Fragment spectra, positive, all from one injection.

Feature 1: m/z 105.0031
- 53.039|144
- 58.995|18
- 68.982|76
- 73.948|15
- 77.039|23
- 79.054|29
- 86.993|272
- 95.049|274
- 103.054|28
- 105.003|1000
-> Losses from the precursor: H2O to 86.993, 2 H2O to 68.982. Observed at 190 s.

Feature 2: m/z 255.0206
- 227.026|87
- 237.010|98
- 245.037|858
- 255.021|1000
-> Reads as metal adduct ion. (p = 0.70). Observed at 173 s.

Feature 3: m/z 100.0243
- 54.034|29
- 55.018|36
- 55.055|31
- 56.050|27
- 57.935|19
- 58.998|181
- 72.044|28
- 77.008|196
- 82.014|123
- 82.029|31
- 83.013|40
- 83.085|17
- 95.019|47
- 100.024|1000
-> Likely magnesium adduct ion: MgC2H6NO2+. A better scan would help confirm this. (p = 0.86). Observed at 190 s.

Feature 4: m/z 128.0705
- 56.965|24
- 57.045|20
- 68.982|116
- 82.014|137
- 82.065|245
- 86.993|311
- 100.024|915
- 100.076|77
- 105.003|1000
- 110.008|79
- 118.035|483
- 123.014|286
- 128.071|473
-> Ion formula probably C6H10NO2+. Some main peaks are unassigned, so the spectrum may be mixed. Observed at 185 s.

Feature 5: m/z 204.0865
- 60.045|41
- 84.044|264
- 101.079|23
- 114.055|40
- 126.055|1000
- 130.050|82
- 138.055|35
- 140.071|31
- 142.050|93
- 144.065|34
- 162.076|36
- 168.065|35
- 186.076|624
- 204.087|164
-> [M+H-H2O]+ of C8H15NO6; probably N-acetylglucosamine, CC(=O)NC1C(O)OC(CO)C(O)C1O or a near isomer. Class: Organooxygen compounds. (p = 0.74). Observed at 188 s.
Fragment ions: m/z 60.045 C2H6NO+ | m/z 84.044 C4H6NO+ | m/z 126.055 C6H8NO2+ (loss of C2H6O3) | m/z 130.050 C5H8NO3+ (loss of C3H6O2) | m/z 142.050 C6H8NO3+ (loss of C2H6O2) | m/z 186.076 C8H12NO4+ (loss of H2O) | m/z 204.087 C8H14NO5+ precursor
Ranked candidates for C8H15NO6 [M+H-H2O]+: N-acetylglucosamine, CC(=O)NC1C(O)OC(CO)C(O)C1O: 22% | N-Acetyl-D-Mannosamine, CC(=O)NC(C=O)C(O)C(O)C(O)CO: 5% | other: 73%

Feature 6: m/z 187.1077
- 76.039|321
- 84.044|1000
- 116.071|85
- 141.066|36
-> Ion C8H15N2O3+, likely [M+H]+ of C8H14N2O3; structure open. (p = 0.71). Observed at 179 s.
Fragment ions: m/z 76.039 C2H6NO2+ | m/z 84.044 C4H6NO+ | m/z 116.071 C5H10NO2+ (loss of C3H5NO)

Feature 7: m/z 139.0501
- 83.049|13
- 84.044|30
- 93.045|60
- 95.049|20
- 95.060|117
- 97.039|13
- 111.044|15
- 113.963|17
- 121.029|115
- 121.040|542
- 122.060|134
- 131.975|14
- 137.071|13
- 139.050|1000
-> [M+H]+ of C6H6N2O2; a weak lead is Urocanic acid, O=C(O)C=Cc1cnc[nH]1 or something close to it. (p = 0.54). Observed at 190 s.
Fragment ions: m/z 84.044 C4H6NO+ (loss of C2HNO) | m/z 93.045 C5H5N2+ (loss of CH2O2) | m/z 95.060 C5H7N2+ (loss of CO2) | m/z 121.040 C6H5N2O+ (loss of H2O) | m/z 139.050 C6H7N2O2+ precursor
Ranked candidates for C6H6N2O2 [M+H]+: Urocanic acid, O=C(O)C=Cc1cnc[nH]1: 32% | 2-(1H-pyrimidin-6-ylidene)acetic acid, O=C(O)C=C1C=CN=CN1: 15% | other: 53%

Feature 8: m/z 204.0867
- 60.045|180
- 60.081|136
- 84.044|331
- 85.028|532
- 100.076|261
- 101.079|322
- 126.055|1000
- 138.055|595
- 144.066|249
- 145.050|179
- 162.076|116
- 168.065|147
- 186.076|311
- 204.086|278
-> Tentatively N-acetylglucosamine, CC(=O)NC1C(O)OC(CO)C(O)C1O (C8H15NO6, [M+H-H2O]+). (p = 0.55). Observed at 174 s.
Fragment ions: m/z 60.045 C2H6NO+ | m/z 60.081 C3H10N+ | m/z 84.044 C4H6NO+ | m/z 85.028 C4H5O2+ | m/z 100.076 C5H10NO+ | m/z 126.055 C6H8NO2+ (loss of C2H6O3) | m/z 138.055 C7H8NO2+ (loss of CH6O3) | m/z 144.066 C6H10NO3+ (loss of C2H4O2) | m/z 145.050 C6H9O4+ (loss of C2H5NO) | m/z 162.076 C6H12NO4+ (loss of C2H2O) | m/z 168.065 C8H10NO3+ (loss of 2 H2O) | m/z 186.076 C8H12NO4+ (loss of H2O) | m/z 204.086 C8H14NO5+ precursor
Ranked candidates: N-acetylglucosamine, CC(=O)NC1C(O)OC(CO)C(O)C1O as [M+H-H2O]+: 55% | N-Acetyl-glucopyranosylamine, CC(=O)NC1OC(CO)C(O)C(O)C1O as [M+H-H2O]+: 9% | CC1=NC2C(O1)OC(CO)C(O)C2O as [M+H]+: 3% | other: 33%

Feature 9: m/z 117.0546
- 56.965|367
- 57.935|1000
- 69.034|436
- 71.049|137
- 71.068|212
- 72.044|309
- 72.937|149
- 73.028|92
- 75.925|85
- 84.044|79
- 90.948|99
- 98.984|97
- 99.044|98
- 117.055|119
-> Ion C5H9O3+, likely [M+H]+ of C5H8O3; structure open. Observed at 180 s.

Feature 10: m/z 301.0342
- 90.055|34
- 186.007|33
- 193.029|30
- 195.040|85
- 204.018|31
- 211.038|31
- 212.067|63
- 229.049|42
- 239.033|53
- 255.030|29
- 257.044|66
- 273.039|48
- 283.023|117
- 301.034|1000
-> Ion formula probably C15H9O7+. (p = 0.80). Observed at 191 s.
Fragment ions: m/z 211.038 C13H7O3+ (loss of C2H2O4) | m/z 229.049 C13H9O4+ (loss of C2O3) | m/z 257.044 C14H9O5+ (loss of CO2) | m/z 273.039 C14H9O6+ (loss of CO) | m/z 301.034 C15H9O7+ precursor

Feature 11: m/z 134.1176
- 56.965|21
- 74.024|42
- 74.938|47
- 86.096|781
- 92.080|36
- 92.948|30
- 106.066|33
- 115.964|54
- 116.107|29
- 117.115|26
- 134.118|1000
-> Ion formula probably C6H16NO2+. Another ion of the same compound would help confirm this. (p = 0.75). Observed at 177 s.
Fragment ions: m/z 86.096 C5H12N+ (loss of CH4O2) | m/z 134.118 C6H16NO2+ precursor

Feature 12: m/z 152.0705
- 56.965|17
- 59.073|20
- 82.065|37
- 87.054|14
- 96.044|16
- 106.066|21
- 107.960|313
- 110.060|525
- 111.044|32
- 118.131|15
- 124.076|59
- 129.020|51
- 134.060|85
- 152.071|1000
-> Likely Acetaminophen, CC(=O)Nc1ccc(O)cc1 (C8H9NO2, [M+H]+). (p = 0.70). Observed at 185 s.
Fragment ions: m/z 82.065 C5H8N+ (loss of C3H2O2) | m/z 106.066 C7H8N+ (loss of CH2O2) | m/z 110.060 C6H8NO+ (loss of C2H2O) | m/z 111.044 C6H7O2+ (loss of C2H3N) | m/z 124.076 C7H10NO+ (loss of CO) | m/z 134.060 C8H8NO+ (loss of H2O) | m/z 152.071 C8H10NO2+ precursor
Ranked candidates for C8H9NO2 [M+H]+: Acetaminophen, CC(=O)Nc1ccc(O)cc1: 70% | other: 30%

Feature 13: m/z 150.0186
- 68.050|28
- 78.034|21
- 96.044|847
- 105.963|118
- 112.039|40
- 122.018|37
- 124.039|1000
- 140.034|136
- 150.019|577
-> The ion is C7H4NO3+. Some main peaks are unassigned, so the spectrum may be mixed. Observed at 174 s.

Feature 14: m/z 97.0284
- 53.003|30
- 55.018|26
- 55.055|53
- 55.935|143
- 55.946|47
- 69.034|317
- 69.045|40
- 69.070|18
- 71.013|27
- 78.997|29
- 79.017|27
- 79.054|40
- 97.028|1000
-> Ion formula probably C5H5O2+. Observed at 182 s.

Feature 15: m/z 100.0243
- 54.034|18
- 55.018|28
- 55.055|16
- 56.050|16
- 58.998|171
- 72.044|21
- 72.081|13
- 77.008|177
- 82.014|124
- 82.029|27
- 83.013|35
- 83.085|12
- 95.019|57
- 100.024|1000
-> Likely magnesium adduct ion: MgC2H6NO2+. (p = 0.88). Observed at 177 s.

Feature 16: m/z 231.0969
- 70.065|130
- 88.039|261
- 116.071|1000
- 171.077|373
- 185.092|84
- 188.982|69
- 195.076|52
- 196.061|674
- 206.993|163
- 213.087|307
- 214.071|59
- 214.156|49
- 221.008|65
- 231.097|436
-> [M+H]+ of C9H14N2O5; a weak lead is Aspartyl-proline, NC(CC(=O)O)C(=O)N1CCCC1C(=O)O or something close to it. Class: Carboxylic acids and derivatives. (p = 0.59). Observed at 173 s.
Fragment ions: m/z 70.065 C4H8N+ | m/z 88.039 C3H6NO2+ | m/z 116.071 C5H10NO2+ | m/z 171.077 C7H11N2O3+ (loss of C2H4O2) | m/z 185.092 C8H13N2O3+ (loss of CH2O2) | m/z 195.076 C9H11N2O3+ (loss of 2 H2O) | m/z 196.061 C9H10NO4+ (loss of H2O + NH3) | m/z 213.087 C9H13N2O4+ (loss of H2O) | m/z 214.071 C9H12NO5+ (loss of NH3) | m/z 231.097 C9H15N2O5+ precursor
Ranked candidates for C9H14N2O5 [M+H]+: Aspartyl-proline, NC(CC(=O)O)C(=O)N1CCCC1C(=O)O: 59% | other: 41%

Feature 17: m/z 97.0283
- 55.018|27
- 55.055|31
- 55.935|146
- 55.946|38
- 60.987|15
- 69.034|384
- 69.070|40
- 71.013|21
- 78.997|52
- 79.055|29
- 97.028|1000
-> Ion formula probably C5H5O2+. (p = 0.62). Observed at 189 s.
Fragment ions: m/z 55.018 C3H3O+ (loss of C2H2O) | m/z 69.034 C4H5O+ (loss of CO) | m/z 71.013 C3H3O2+ (loss of C2H2) | m/z 97.028 C5H5O2+ precursor
Ranked candidates for C5H4O2 [M+H]+: 4-Pyrone, O=c1ccocc1: 11% | Furfural, O=Cc1ccco1: 5% | other: 84%

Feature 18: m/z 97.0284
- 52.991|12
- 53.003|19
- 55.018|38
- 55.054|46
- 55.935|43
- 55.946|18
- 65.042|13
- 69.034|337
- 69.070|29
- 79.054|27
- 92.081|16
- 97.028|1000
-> Ion formula probably C5H5O2+. (p = 0.62). Observed at 171 s.
Fragment ions: m/z 53.003 C3HO+ (loss of C2H4O) | m/z 55.018 C3H3O+ (loss of C2H2O) | m/z 69.034 C4H5O+ (loss of CO) | m/z 97.028 C5H5O2+ precursor
Ranked candidates for C5H4O2 [M+H]+: 4-Pyrone, O=c1ccocc1: 21% | Furfural, O=Cc1ccco1: 5% | other: 74%

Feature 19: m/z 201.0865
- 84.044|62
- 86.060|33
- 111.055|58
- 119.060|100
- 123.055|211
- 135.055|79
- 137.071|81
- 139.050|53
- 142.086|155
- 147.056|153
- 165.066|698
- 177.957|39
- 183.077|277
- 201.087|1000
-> Tentatively 1-pyrazin-2-ylbutane-1,2,3,4-tetrol, OCC(O)C(O)C(O)c1cnccn1 (C8H12N2O4, [M+H]+). Class: Diazines. (p = 0.62). Observed at 190 s.
Fragment ions: m/z 84.044 C4H6NO+ | m/z 86.060 C4H8NO+ | m/z 111.055 C5H7N2O+ (loss of C3H6O3) | m/z 119.060 C7H7N2+ (loss of CH6O4) | m/z 123.055 C6H7N2O+ (loss of C2H6O3) | m/z 135.055 C7H7N2O+ (loss of CH6O3) | m/z 137.071 C7H9N2O+ (loss of CH2O2 + H2O) | m/z 139.050 C6H7N2O2+ (loss of C2H6O2) | m/z 142.086 C7H12NO2+ (loss of CHNO2) | m/z 147.056 C8H7N2O+ (loss of 3 H2O) | m/z 165.066 C8H9N2O2+ (loss of 2 H2O) | m/z 183.077 C8H11N2O3+ (loss of H2O) | m/z 201.087 C8H13N2O4+ precursor
Ranked candidates for C8H12N2O4 [M+H]+: 1-pyrazin-2-ylbutane-1,2,3,4-tetrol, OCC(O)C(O)C(O)c1cnccn1: 62% | mannoimidazole, OCC1C(O)C(O)C(O)c2nccn21: 5% | other: 33%

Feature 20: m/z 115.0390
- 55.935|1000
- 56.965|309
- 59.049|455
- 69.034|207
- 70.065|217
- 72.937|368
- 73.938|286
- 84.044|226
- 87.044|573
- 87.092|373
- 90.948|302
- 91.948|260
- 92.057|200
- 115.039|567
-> Losses from the precursor: CO to 87.044, CH2O2 to 69.034. By mass alone: 87.044 C4H7O2+, 69.034 C4H5O+, 59.049 C3H7O+. Observed at 188 s.

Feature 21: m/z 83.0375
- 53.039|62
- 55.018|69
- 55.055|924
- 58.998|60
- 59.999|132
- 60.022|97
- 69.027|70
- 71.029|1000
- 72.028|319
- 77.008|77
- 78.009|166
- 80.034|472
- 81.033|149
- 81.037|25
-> By mass alone: 55.018 C3H3O+, 53.039 C4H5+. Observed at 186 s.

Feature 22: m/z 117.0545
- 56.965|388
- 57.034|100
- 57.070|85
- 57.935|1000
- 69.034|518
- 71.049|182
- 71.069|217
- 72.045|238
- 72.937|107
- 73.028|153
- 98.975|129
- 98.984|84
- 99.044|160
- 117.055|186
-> Ion C5H9O3+, likely [M+H]+ of C5H8O3; structure open. Observed at 187 s.

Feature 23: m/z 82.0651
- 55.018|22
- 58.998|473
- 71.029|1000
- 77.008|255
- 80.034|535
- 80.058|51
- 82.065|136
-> Ion formula probably C5H8N+. A better scan would help confirm this. Some main peaks are unassigned, so the spectrum may be mixed. Observed at 181 s.

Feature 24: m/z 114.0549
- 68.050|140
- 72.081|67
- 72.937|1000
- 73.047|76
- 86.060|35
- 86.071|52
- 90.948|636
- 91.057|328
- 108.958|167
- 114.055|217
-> The ion is C5H8NO2+. A better scan would help confirm this. Some main peaks are unassigned, so the spectrum may be mixed. Observed at 187 s.

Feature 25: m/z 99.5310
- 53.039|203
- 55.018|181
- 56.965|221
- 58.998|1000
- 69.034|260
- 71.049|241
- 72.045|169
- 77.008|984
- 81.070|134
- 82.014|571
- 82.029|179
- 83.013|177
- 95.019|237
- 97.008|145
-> Unknown. Observed at 185 s.

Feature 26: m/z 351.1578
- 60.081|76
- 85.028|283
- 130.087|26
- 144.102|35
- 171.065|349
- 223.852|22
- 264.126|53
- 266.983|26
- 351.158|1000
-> Ion formula probably C14H27N2O6S+. (p = 0.63). Observed at 176 s.
Fragment ions: m/z 60.081 C3H10N+ | m/z 85.028 C4H5O2+ | m/z 130.087 C6H12NO2+ | m/z 144.102 C7H14NO2+ | m/z 171.065 C8H11O4+ | m/z 264.126 C11H22NO4S+ (loss of C3H5NO2) | m/z 351.158 C14H27N2O6S+ precursor
Ranked candidates for C14H26N2O6S [M+H]+: CC(CC(=O)OC(CC(=O)[O-])C[N+](C)(C)C)SCC(N)C(=O)O (in silico): 12% | other: 88%

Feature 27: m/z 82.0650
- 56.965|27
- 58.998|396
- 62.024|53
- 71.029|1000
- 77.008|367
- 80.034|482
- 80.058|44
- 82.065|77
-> Ion formula probably C5H8N+. A better scan would help confirm this. Some main peaks are unassigned, so the spectrum may be mixed. Observed at 170 s.

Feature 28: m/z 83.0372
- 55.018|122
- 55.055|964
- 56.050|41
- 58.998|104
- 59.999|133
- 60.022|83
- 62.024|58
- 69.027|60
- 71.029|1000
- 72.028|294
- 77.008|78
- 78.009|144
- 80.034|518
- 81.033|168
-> By mass alone: 55.018 C3H3O+. Observed at 170 s.

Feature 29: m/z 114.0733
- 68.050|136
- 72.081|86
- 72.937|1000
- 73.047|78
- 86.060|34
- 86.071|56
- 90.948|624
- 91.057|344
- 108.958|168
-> Not annotated. Observed at 186 s.

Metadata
Sample origin: Homo sapiens
Sample: method: LC-MS/MS positive, data-dependent MS2 setting IE1; material: meconium
Dataset: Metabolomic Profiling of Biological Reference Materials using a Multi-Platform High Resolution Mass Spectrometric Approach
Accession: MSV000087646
